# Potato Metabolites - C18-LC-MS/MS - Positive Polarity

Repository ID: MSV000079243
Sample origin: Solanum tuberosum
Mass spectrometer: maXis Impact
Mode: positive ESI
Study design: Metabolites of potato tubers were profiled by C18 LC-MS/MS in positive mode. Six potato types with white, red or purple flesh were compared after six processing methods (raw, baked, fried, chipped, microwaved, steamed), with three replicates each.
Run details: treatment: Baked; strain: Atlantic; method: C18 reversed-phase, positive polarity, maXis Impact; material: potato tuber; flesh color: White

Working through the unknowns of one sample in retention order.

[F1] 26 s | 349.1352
84.102|14 / 98.060|24 = C5H8NO+ / 100.021|18 / 102.094|14 / 107.049|13 = C7H7O+ / 116.072|21 / 125.059|81 = C7H9O2+ / 126.068|13
129.018|20 = C5H5O4+ / 130.096|17 / 136.059|28 / 141.108|17 / 142.089|66 / 144.060|14 / 147.079|17 / 153.017|15 = C7H5O4+
156.037|24 / 158.094|44 / 160.096|100 = C7H14NO3+ / 168.091|14 / 173.131|14 / 175.118|72 = C6H15N4O2+ / 176.122|18 / 180.069|16
186.075|27 = C8H12NO4+ / 187.053|13 / 190.048|18 / 201.149|17 / 208.991|14 / 215.073|16 / 216.034|14 / 219.132|22 = C9H19N2O4+
235.074|34 / 236.054|37 = C11H10NO5+ / 245.124|23 = C9H17N4O4+ / 349.134|27 = precursor
Annotation: Ion C12H21N4O8+, likely [M+H]+ of C12H20N4O8; structure open. A better scan would help confirm this.
Ranked candidates for C12H20N4O8 [M+H]+: N=C(N)NCCCC(NC(=O)C(O)(CC(=O)O)CC(=O)O)C(=O)O (0.21); N2-(2-Carboxymethyl-2-hydroxysuccinoyl)arginine, COC(=O)C(O)(CC(=O)O)C(=O)NC(CCCNC(=N)N)C(=O)O (0.05); none of these (0.74)

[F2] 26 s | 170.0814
80.045|2 / 84.051|2 / 93.046|3 / 94.069|5 / 96.044|4 / 96.083|4 / 104.048|2 / 106.064|10 = C7H8N+ loss of CH2O2 + H2O
107.053|2 / 107.076|5 / 108.043|2 / 109.029|3 / 110.071|3 / 120.042|3 / 122.057|2 / 123.068|8
124.074|14 / 125.079|3 / 126.030|2 / 126.086|4 / 133.054|3 / 134.059|100 = C8H8NO+ loss of 2 H2O / 134.136|1 / 134.166|3
135.037|3 / 135.066|18 / 135.089|3 / 136.065|2 / 136.168|3 / 137.044|3 / 139.004|3 / 148.036|4
152.071|16 = C8H10NO2+ loss of H2O / 153.080|3
Annotation: Likely pyridoxine, Cc1ncc(CO)c(CO)c1O (C8H11NO3, [M+H]+).
Ranked candidates for C8H11NO3 [M+H]+: pyridoxine, Cc1ncc(CO)c(CO)c1O (0.88); none of these (0.12)

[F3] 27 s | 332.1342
85.029|2 / 87.043|1 / 93.056|1 / 97.028|2 / 106.064|5 = C7H8N+ / 108.081|56 = C7H10N+ / 109.084|4 / 123.068|6
124.075|16 = C7H10NO+ / 125.079|2 / 127.038|1 / 134.060|12 = C8H8NO+ / 135.062|1 / 136.074|13 = C8H10NO+ / 137.081|1 / 150.054|1
152.071|100 = C8H10NO2+ / 153.074|10 / 154.086|4 / 170.081|5 = C8H12NO3+ / 314.124|22 = C14H20NO7+ loss of H2O / 315.127|3 / 332.133|11 = precursor
Annotation: Tentatively Pyridoxine + O-Hex, Cc1ncc(COC2OC(CO)C(O)C(O)C2O)c(CO)c1O or a related isomer (C14H21NO8, [M+H]+).
Ranked candidates for C14H21NO8 [M+H]+: Pyridoxine + O-Hex, Cc1ncc(COC2OC(CO)C(O)C(O)C2O)c(CO)c1O (0.24); Cc1ncc(COCC2OC(O)C(O)C(O)C2O)c(CO)c1O (0.06); Cc1ncc(COC2(CO)OC(CO)C(O)C2O)c(CO)c1O (0.04); none of these (0.66)

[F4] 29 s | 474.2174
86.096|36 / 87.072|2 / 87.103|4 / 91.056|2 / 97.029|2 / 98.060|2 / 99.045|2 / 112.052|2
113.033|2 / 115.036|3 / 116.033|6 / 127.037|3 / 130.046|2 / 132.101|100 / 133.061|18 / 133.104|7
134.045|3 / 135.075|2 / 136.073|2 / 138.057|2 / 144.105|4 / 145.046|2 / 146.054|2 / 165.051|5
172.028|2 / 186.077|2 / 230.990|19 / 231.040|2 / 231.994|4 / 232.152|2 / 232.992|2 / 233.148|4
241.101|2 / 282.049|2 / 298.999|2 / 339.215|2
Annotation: By mass alone: 116.033 C4H6NO3+, 86.096 C5H12N+. Commonly read as 86.096 (leucine or isoleucine immonium), though other structures fit.

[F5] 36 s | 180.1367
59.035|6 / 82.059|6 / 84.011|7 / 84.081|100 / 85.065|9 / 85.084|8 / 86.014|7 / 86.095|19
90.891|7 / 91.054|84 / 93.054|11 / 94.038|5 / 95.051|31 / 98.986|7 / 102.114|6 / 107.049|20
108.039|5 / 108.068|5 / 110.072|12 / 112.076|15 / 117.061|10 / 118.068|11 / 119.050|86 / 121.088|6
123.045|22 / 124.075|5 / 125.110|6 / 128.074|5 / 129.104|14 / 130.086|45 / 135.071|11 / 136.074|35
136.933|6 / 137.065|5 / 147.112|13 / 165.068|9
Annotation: By mass alone: 91.054 C7H7+, 86.095 C5H12N+, 84.081 C5H10N+. Commonly read as 91.054 (benzyl or tropylium), 86.095 (leucine or isoleucine immonium), 84.081 (lysine or pipecolate immonium), though other structures fit.

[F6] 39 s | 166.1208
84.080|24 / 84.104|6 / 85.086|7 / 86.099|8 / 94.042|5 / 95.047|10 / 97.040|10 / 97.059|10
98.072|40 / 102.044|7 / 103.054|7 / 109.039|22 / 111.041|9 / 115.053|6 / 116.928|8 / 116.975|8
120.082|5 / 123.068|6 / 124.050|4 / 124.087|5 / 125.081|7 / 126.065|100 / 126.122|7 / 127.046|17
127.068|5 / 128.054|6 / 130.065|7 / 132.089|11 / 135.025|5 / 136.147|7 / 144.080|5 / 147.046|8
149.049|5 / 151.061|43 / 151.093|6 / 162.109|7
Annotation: By mass alone: 84.080 C5H10N+. Commonly read as 84.080 (lysine or pipecolate immonium), though other structures fit.

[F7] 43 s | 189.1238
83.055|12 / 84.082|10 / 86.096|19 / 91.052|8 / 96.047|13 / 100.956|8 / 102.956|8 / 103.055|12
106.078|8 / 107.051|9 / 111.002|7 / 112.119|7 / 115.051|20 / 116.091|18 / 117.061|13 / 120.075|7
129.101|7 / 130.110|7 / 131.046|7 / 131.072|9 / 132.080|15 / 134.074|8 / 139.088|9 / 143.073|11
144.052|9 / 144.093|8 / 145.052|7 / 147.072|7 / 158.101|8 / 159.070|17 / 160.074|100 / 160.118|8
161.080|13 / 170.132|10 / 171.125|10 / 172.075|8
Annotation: Ion formula probably C8H17N2O3+. This spectrum alone may not be enough to confirm it. Some main peaks are unassigned, so the spectrum may be mixed.

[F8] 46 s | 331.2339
84.081|29 = C5H10N+ / 86.096|33 = C5H12N+ / 102.950|14 / 108.080|14 = C7H10N+ / 116.071|30 = C5H10NO2+ / 121.077|22 = C7H9N2+ / 128.036|11 / 129.019|14
129.059|12 / 129.101|100 / 130.047|28 / 133.063|13 / 142.133|12 = C7H16N3+ / 144.086|16 / 151.077|13 / 156.078|33 = C6H10N3O2+
157.140|16 / 159.952|11 / 163.113|18 = C11H15O+ / 172.127|11 / 173.127|16 / 175.116|15 / 181.105|20 / 189.124|17 = C8H17N2O3+
196.064|14 / 197.131|12 / 201.125|14 = C9H17N2O3+ / 203.996|17 / 218.151|15 / 231.095|12 / 240.132|26 / 244.163|12 = C11H22N3O3+ loss of C4H9NO
257.157|13 / 268.137|21 / 296.152|13 / 323.186|12
Annotation: The ion is C15H31N4O4+. A better scan would help confirm this.
Ranked candidates for C15H30N4O4 [M+H]+: Ile-Lys-Ala, CCC(C)C(N)C(=O)NC(CCCCN)C(=O)NC(C)C(=O)O (0.12); isoleucylalanyllysine, CCC(C)C(N)C(=O)NC(C)C(=O)NC(CCCCN)C(=O)O (0.10); Lys-Ala-Ile, CCC(C)C(NC(=O)C(C)NC(=O)C(N)CCCCN)C(=O)O (0.06); Lys-Ile-Ala, CCC(C)C(NC(=O)C(N)CCCCN)C(=O)NC(C)C(=O)O (0.05); leucylalanyllysine, CC(C)CC(N)C(=O)NC(C)C(=O)NC(CCCCN)C(=O)O (0.04); none of these (0.63)

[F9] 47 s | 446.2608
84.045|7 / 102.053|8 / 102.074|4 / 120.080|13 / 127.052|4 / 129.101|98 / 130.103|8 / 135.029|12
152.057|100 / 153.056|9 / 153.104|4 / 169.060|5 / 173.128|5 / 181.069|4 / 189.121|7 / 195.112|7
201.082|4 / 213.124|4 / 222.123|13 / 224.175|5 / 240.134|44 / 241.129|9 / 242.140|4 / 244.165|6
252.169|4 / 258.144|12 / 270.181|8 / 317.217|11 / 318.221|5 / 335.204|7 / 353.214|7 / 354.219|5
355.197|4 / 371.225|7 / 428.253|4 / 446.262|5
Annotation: Losses from the precursor: C5H7NO3 to 317.217. By mass alone: 84.045 C4H6NO+.

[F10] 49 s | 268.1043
74.058|2 / 77.037|2 / 82.106|1 / 86.060|2 / 93.086|1 / 103.056|5 / 110.037|2 / 119.034|7
120.080|13 / 121.081|3 / 122.986|1 / 128.049|1 / 132.079|3 / 133.045|1 / 134.047|1 / 134.100|1
135.029|4 / 136.062|100 = C5H6N5+ / 137.064|9 / 138.116|1 / 138.151|1 / 144.996|1 / 152.057|12 = C5H6N5O+ / 152.145|1
153.055|2 / 162.978|1 / 166.089|3 / 166.998|1 / 190.014|1 / 200.003|1 / 205.014|1 / 207.146|1
210.136|1 / 222.043|1 / 224.137|2 / 228.155|1
Annotation: [M+H]+ of C10H13N5O4; best candidate, uncertain: Adenosine, Nc1ncnc2c1ncn2C1OC(CO)C(O)C1O.
Ranked candidates for C10H13N5O4 [M+H]+: Adenosine, Nc1ncnc2c1ncn2C1OC(CO)C(O)C1O (0.55); none of these (0.45)

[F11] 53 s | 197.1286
77.038|4 / 82.027|2 / 82.068|2 / 83.058|2 / 84.079|18 / 85.084|2 / 91.053|7 = C7H7+ / 93.066|2
94.069|2 / 101.040|2 / 102.047|4 / 103.054|63 = C8H7+ loss of C2H10N2O2 / 103.093|2 / 104.056|4 / 108.960|2 / 110.036|1
110.071|2 / 118.066|3 / 119.072|3 / 120.080|100 / 120.112|3 / 120.878|1 / 120.931|2 / 121.083|14
129.101|7 / 130.085|19 = C6H12NO2+ loss of C4H5N / 131.087|3 / 131.948|1 / 136.076|2 / 139.023|1 / 139.953|2 / 147.112|4 = C6H15N2O2+ loss of C4H2
152.040|2 / 153.079|2 / 156.082|1 / 170.122|1
Annotation: Tentatively Methyl l-phenylalaninate, COC(=O)C(N)Cc1ccccc1 or a related isomer (C10H13NO2, [M+NH4]+).
Ranked candidates for C10H13NO2 [M+NH4]+: Methyl l-phenylalaninate, COC(=O)C(N)Cc1ccccc1 (0.42); N-(2-hydroxy-2-phenylethyl)acetamide, CC(=O)NCC(O)c1ccccc1 (0.04); none of these (0.54)

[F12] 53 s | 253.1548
84.051|1 / 84.080|4 = C5H10N+ / 91.053|4 / 94.056|1 / 95.063|2 / 106.043|1 / 110.069|4 / 112.064|1
120.079|3 / 122.064|2 / 122.105|1 / 123.044|100 = C7H7O2+ / 124.047|10 / 125.052|1 / 129.103|2 / 130.082|2
132.078|1 / 134.072|2 / 136.060|3 / 137.058|6 / 138.092|1 / 145.032|2 / 155.098|1 / 163.038|2
164.071|2 / 165.054|20 = C9H9O3+ loss of C4H12N2 / 166.061|3 / 167.119|2 / 169.098|2 / 176.120|1 / 177.056|1 / 185.096|1
191.093|2 / 236.128|29 = C13H18NO3+ loss of NH3 / 237.129|3 / 253.154|4 = precursor
Annotation: Likely N-(4-aminobutyl)-3-(3,4-dihydroxyphenyl)propanimidic acid, NCCCCNC(=O)CCc1ccc(O)c(O)c1 (C13H20N2O3, [M+H]+).
Ranked candidates for C13H20N2O3 [M+H]+: N-(4-aminobutyl)-3-(3,4-dihydroxyphenyl)propanimidic acid, NCCCCNC(=O)CCc1ccc(O)c(O)c1 (0.71); none of these (0.29)

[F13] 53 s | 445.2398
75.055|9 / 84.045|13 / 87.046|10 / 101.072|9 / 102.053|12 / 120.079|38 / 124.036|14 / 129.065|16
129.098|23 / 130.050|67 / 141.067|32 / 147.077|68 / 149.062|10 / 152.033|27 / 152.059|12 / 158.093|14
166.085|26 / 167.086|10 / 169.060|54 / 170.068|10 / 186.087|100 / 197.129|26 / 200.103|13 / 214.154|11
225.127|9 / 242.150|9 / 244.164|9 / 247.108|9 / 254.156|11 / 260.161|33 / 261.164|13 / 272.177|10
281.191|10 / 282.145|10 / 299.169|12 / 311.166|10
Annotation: By mass alone: 101.072 C4H9N2O+, 84.045 C4H6NO+, 75.055 C2H7N2O+.

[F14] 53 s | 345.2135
84.089|16 / 86.095|18 = C5H12N+ / 88.036|15 / 101.069|13 / 103.054|19 = C8H7+ / 107.047|12 / 109.079|14 / 111.006|14
112.091|13 / 114.052|12 / 120.081|100 / 121.083|17 / 124.075|12 = C7H10NO+ / 128.105|24 / 129.102|17 / 133.058|32
134.063|13 / 137.982|14 / 140.073|21 / 143.090|18 / 148.058|13 / 155.019|18 = C4H3N4O3+ / 157.112|14 / 166.085|31
168.095|13 / 170.070|15 = C10H8N3+ / 173.127|19 / 175.119|26 = C6H15N4O2+ / 186.079|12 / 195.000|12 / 206.063|12 / 209.110|34
246.143|13 = C10H20N3O4+ loss of C5H9NO / 250.148|13 / 268.136|17 / 322.164|13
Annotation: Ion formula probably C15H29N4O5+. This spectrum alone may not be enough to confirm it.

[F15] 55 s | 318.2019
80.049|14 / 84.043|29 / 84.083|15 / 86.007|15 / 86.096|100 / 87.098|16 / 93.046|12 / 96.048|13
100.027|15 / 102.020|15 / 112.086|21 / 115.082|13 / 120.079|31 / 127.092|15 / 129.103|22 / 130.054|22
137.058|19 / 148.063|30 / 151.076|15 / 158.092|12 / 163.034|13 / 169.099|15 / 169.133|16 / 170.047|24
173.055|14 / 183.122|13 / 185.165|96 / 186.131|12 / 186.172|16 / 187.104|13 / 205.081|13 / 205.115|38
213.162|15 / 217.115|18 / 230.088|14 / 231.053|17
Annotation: By mass alone: 173.055 C6H9N2O4+, 102.020 C3H4NO3+, 86.096 C5H12N+. Commonly read as 86.096 (leucine or isoleucine immonium), though other structures fit.
